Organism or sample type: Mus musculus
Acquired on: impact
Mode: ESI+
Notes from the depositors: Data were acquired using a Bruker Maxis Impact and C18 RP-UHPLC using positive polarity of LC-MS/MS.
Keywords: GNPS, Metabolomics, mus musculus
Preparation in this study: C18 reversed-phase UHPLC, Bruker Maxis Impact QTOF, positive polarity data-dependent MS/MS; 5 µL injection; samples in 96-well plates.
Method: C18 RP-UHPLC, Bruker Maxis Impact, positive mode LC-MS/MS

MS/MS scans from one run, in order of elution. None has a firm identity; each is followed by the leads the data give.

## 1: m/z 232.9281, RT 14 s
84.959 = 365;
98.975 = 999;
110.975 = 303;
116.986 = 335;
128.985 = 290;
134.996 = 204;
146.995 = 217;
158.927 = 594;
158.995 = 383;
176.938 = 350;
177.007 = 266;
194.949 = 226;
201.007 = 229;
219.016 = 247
Reads as inorganic or metal-containing ion. A better scan would help confirm this. (p = 0.78)

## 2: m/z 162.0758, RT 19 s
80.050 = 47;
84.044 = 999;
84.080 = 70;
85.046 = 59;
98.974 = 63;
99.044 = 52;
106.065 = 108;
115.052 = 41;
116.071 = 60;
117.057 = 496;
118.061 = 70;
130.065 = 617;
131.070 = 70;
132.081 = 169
Composition C6H12NO4+; not identified further. A better scan would help confirm this. Some main peaks are unassigned, so the spectrum may be mixed.

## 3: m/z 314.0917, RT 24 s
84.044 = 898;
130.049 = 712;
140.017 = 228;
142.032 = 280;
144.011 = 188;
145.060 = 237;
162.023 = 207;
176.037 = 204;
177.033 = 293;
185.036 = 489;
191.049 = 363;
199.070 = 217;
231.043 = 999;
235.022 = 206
By mass alone: 84.044 C4H6NO+. Possible markers: 84.044 (glutamate or glutamine fragment).
